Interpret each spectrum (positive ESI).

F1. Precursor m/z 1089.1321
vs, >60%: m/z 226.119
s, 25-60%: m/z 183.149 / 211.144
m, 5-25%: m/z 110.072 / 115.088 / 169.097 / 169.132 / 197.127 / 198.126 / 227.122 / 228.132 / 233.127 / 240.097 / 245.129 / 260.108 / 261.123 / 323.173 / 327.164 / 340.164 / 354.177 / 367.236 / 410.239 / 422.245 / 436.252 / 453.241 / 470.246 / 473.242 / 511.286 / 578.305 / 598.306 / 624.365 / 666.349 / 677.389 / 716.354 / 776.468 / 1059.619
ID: No confident match or formula. Elutes at 301 s.

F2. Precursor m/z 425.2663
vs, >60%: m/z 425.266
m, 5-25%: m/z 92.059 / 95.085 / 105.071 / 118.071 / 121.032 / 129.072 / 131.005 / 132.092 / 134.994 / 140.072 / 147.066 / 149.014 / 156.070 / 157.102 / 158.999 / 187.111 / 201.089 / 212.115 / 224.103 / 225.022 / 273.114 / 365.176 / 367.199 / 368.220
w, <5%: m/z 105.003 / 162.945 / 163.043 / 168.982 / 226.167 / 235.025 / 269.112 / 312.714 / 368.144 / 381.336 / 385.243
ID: Tentative composition C25H38NaO4+. This ion alone may not settle the call. Elutes at 449 s.

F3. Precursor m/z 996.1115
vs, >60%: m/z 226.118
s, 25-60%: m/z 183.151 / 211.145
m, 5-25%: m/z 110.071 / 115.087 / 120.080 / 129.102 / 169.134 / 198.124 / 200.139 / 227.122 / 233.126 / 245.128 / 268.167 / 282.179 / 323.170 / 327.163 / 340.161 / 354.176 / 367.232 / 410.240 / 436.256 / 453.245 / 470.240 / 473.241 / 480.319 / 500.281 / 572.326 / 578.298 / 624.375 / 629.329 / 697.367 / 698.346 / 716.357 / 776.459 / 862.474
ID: Small ions: 169.134 C9H17N2O+, 120.080 C8H10N+, 115.087 C5H11N2O+. Elutes at 300 s.

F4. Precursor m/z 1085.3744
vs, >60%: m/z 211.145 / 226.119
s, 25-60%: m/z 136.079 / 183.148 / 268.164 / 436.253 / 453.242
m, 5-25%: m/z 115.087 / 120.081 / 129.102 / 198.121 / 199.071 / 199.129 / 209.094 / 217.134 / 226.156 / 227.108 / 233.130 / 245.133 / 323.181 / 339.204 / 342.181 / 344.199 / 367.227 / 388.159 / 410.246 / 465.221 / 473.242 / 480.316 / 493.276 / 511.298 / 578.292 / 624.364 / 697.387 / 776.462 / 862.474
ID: Small ions: 120.081 C8H10N+, 115.087 C5H11N2O+. Elutes at 305 s.

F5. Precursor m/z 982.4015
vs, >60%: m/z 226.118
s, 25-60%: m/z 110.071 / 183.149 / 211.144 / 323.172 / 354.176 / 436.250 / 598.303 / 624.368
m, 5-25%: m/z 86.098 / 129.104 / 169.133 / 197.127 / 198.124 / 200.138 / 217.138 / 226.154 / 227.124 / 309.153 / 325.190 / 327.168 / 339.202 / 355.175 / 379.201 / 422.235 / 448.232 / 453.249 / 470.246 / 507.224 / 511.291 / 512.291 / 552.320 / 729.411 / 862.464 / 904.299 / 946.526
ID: Small ions: 110.071 C5H8N3+. Elutes at 300 s.

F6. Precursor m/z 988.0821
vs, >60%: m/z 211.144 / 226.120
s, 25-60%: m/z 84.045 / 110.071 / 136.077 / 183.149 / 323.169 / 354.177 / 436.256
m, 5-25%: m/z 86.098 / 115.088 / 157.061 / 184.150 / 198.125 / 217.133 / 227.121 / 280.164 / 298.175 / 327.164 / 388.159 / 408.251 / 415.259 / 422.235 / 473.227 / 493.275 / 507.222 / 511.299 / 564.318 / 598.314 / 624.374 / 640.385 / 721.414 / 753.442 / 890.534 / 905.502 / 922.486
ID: Small ions: 157.061 C6H9N2O3+, 110.071 C5H8N3+, 84.045 C4H6NO+. Elutes at 313 s.

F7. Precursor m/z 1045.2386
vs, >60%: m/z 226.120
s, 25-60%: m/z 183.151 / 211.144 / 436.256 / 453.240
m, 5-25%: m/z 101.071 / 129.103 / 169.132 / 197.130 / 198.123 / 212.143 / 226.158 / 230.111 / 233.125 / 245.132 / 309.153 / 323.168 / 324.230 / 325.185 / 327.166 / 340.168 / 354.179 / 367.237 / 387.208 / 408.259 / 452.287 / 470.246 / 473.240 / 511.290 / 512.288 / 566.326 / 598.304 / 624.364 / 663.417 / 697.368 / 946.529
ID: Small ions: 129.103 C6H13N2O+, 101.071 C4H9N2O+. Elutes at 303 s.

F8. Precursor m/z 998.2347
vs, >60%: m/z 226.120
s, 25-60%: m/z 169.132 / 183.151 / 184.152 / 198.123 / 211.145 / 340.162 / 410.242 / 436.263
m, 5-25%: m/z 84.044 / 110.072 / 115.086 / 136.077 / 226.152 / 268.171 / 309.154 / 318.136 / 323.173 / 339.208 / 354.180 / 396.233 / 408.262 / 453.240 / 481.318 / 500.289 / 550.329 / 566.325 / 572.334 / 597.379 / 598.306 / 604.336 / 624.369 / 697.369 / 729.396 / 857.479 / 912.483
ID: Small ions: 115.086 C5H11N2O+, 84.044 C4H6NO+. Elutes at 320 s.

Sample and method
Sample origin: Homo sapiens
Instrument: maXis
Run details: method: positive ESI, C18 RP-UPLC, maXis Impact, 10 uL injection; material: breast milk; clinical group: healthy; extract: methanol-water (4:1)
Accession: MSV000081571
